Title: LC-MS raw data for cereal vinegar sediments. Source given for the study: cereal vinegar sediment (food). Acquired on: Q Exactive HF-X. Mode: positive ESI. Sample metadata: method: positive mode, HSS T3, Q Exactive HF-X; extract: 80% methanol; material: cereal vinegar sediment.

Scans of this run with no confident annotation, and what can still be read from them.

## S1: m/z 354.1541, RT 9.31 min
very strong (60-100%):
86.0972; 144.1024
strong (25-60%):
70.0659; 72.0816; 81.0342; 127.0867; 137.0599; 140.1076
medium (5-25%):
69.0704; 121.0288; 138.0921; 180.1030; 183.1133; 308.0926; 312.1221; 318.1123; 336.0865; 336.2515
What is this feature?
Ion formula probably C17H24NO7+. This scan alone may not settle the call. Confidence 0.75.

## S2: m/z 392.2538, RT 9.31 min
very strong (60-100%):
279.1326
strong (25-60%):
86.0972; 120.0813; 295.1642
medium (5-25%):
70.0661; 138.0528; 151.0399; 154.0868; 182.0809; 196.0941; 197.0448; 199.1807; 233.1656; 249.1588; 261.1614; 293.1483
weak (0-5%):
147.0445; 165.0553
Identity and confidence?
Fragments with one fitting formula: 154.0868 C8H12NO2+, 120.0813 C8H10N+, 86.0972 C5H12N+. Possible markers: 120.0813 (phenylalanine immonium), 86.0972 (leucine or isoleucine immonium).

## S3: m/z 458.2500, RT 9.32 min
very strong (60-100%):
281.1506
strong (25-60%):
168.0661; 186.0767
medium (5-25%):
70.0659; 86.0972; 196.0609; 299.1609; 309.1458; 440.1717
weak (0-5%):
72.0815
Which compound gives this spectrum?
Fragments with one fitting formula: 168.0661 C8H10NO3+, 86.0972 C5H12N+, 70.0659 C4H8N+. Possible markers: 86.0972 (leucine or isoleucine immonium).

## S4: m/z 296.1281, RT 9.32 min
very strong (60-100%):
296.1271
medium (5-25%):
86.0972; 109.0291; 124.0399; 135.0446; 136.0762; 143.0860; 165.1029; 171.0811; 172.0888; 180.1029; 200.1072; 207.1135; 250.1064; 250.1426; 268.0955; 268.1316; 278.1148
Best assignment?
Fragments with one fitting formula: 165.1029 C9H13N2O+, 143.0860 C11H11+, 136.0762 C8H10NO+, 124.0399 C6H6NO2+, 109.0291 C6H5O2+, 86.0972 C5H12N+. Possible markers: 136.0762 (tyrosine immonium), 86.0972 (leucine or isoleucine immonium).

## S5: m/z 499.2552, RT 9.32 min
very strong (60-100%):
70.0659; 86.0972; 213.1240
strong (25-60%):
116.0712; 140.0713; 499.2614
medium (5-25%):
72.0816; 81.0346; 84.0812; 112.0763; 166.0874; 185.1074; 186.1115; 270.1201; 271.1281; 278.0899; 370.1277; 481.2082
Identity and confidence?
Fragments with one fitting formula: 166.0874 C9H12NO2+, 140.0713 C7H10NO2+, 116.0712 C5H10NO2+, 112.0763 C6H10NO+, 86.0972 C5H12N+, 84.0812 C5H10N+, 72.0816 C4H10N+, 70.0659 C4H8N+. Possible markers: 86.0972 (leucine or isoleucine immonium), 70.0659 (proline immonium).

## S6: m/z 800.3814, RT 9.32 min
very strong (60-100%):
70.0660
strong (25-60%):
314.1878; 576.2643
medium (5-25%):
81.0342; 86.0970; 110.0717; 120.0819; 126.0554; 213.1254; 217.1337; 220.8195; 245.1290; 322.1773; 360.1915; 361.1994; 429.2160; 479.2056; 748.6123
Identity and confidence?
Fragments with one fitting formula: 126.0554 C6H8NO2+, 120.0819 C8H10N+, 110.0717 C5H8N3+, 86.0970 C5H12N+, 81.0342 C5H5O+, 70.0660 C4H8N+. Possible markers: 86.0970 (leucine or isoleucine immonium), 70.0660 (proline immonium).

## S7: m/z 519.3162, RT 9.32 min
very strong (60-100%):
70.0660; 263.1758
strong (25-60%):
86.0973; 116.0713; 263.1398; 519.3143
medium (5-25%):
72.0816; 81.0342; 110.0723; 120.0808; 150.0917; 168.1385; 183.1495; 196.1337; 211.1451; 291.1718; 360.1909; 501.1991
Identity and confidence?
C27H43N4O6+; most likely C27H42N4O6 as [M+H]+. No structure assigned. Confidence 0.83.

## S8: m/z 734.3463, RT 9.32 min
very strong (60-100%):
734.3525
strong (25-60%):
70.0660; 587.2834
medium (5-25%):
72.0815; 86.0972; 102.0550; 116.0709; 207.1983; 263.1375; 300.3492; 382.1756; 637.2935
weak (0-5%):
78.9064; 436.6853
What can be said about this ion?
Fragments with one fitting formula: 116.0709 C5H10NO2+, 102.0550 C4H8NO2+, 86.0972 C5H12N+, 72.0815 C4H10N+, 70.0660 C4H8N+. Possible markers: 86.0972 (leucine or isoleucine immonium), 70.0660 (proline immonium).

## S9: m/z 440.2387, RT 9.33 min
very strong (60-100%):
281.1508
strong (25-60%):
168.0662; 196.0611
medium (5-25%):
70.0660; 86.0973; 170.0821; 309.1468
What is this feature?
Ion formula probably C21H34N3O7+. Confidence 0.63.

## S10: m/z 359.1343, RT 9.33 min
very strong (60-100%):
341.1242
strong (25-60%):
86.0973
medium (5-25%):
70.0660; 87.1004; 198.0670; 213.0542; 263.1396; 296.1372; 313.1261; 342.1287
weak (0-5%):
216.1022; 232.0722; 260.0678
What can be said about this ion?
Ion formula probably C17H19N4O5+.

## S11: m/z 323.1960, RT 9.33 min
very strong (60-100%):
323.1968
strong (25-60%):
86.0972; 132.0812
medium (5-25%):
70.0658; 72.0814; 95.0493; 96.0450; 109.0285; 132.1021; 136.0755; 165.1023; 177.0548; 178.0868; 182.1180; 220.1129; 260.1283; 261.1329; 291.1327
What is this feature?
Ion formula probably C17H27N2O4+. Confidence 0.72.

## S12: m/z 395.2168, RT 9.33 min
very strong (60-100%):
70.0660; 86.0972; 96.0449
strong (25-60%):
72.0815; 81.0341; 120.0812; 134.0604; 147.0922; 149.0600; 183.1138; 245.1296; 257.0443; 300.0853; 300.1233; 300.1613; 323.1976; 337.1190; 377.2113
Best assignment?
Ion formula probably C20H31N2O6+. Another ion of the same compound would help confirm this. Confidence 0.84.

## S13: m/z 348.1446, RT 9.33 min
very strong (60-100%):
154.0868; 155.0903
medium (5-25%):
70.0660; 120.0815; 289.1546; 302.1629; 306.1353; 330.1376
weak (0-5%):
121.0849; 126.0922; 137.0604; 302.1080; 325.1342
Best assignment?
Precursor loses C2H2O to 306.1353. Ion formula probably C18H22NO6+. Another ion of the same compound would help confirm this. Confidence 0.57.

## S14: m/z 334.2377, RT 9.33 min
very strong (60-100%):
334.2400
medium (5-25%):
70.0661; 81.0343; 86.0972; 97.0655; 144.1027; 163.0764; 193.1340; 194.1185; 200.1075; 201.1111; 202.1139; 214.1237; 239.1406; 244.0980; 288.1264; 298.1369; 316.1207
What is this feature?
Ion formula probably C20H32NO3+.

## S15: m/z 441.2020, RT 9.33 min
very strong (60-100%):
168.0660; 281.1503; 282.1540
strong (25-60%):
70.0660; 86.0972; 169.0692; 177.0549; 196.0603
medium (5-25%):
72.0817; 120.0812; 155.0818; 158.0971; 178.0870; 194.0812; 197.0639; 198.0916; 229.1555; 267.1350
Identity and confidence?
Fragments with one fitting formula: 168.0660 C8H10NO3+, 158.0971 C11H12N+, 155.0818 C7H11N2O2+, 120.0812 C8H10N+, 86.0972 C5H12N+, 70.0660 C4H8N+. Possible markers: 86.0972 (leucine or isoleucine immonium), 70.0660 (proline immonium).

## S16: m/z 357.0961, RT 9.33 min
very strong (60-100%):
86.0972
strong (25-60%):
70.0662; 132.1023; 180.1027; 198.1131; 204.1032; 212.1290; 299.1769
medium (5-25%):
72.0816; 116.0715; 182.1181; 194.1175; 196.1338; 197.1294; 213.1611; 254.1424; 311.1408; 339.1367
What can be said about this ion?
Fragments with one fitting formula: 132.1023 C6H14NO2+, 116.0715 C5H10NO2+, 86.0972 C5H12N+, 72.0816 C4H10N+. Possible markers: 86.0972 (leucine or isoleucine immonium).

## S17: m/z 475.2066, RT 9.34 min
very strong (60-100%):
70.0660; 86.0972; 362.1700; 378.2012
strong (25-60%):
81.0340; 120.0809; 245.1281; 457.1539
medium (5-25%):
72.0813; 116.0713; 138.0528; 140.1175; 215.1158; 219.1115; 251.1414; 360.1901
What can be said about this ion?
Fragments with one fitting formula: 120.0809 C8H10N+, 116.0713 C5H10NO2+, 86.0972 C5H12N+, 81.0340 C5H5O+, 72.0813 C4H10N+, 70.0660 C4H8N+. Possible markers: 120.0809 (phenylalanine immonium), 86.0972 (leucine or isoleucine immonium), 70.0660 (proline immonium).

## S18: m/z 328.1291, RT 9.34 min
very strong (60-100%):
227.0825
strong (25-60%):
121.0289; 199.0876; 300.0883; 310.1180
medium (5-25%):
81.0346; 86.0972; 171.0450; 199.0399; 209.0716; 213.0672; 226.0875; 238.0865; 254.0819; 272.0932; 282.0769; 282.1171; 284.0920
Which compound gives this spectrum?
Precursor loses C5H7NO3 to 199.0876. Ion formula probably C17H18N3O4+. Confidence 0.72.

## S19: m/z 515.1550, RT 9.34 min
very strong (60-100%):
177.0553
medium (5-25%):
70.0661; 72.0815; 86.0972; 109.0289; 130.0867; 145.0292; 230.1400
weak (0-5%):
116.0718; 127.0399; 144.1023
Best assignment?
Fragments with one fitting formula: 130.0867 C6H12NO2+, 109.0289 C6H5O2+, 86.0972 C5H12N+, 72.0815 C4H10N+. Possible markers: 86.0972 (leucine or isoleucine immonium).

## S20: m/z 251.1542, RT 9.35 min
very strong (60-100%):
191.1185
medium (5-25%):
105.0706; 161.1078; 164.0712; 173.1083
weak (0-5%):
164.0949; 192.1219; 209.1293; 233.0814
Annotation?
Fragments with one fitting formula: 173.1083 C11H13N2+, 161.1078 C10H13N2+, 105.0706 C8H9+.

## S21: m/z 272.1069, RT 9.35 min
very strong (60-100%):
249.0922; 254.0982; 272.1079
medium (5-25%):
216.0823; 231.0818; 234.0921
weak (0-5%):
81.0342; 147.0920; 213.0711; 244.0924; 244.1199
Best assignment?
Precursor loses H2O to 254.0982. Fragments with one fitting formula: 147.0920 C9H11N2+, 81.0342 C5H5O+.

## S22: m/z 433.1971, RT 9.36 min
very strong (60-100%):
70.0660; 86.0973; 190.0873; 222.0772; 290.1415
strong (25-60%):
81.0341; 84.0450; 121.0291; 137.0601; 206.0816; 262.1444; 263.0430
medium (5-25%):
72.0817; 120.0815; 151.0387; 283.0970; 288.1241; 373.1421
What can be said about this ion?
Fragments with one fitting formula: 120.0815 C8H10N+, 86.0973 C5H12N+, 84.0450 C4H6NO+, 81.0341 C5H5O+, 72.0817 C4H10N+, 70.0660 C4H8N+. Possible markers: 120.0815 (phenylalanine immonium), 86.0973 (leucine or isoleucine immonium), 84.0450 (glutamate or glutamine fragment). Formula candidates: C22H29N2O7+, score 0.37.

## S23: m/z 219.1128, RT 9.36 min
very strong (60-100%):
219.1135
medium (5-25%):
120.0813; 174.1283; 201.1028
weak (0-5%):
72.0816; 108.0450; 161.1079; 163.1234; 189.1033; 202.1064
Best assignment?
Precursor loses H2O to 201.1028, CH2O to 189.1033. C12H15N2O2+; most likely C12H14N2O2 as [M+H]+. No structure assigned. Confidence 0.77.
Candidates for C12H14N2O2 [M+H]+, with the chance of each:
- 2-oxo-2-(4-phenylpiperazin-1-yl)acetaldehyde, O=CC(=O)N1CCN(c2ccccc2)CC1, p=18%
- other, p=82%

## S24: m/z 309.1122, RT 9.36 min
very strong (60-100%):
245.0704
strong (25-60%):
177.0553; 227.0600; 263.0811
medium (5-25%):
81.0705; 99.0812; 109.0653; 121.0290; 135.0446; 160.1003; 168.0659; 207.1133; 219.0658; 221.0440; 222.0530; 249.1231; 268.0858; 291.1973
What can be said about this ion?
Likely calcium adduct ion: CaC13H21N2O4+. Confidence 0.53.

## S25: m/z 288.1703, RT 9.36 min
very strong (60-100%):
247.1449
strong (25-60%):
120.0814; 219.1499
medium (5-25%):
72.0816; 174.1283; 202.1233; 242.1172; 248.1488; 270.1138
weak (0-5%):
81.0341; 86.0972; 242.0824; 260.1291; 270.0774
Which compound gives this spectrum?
Ion formula probably C16H22N3O2+. Confidence 0.72.
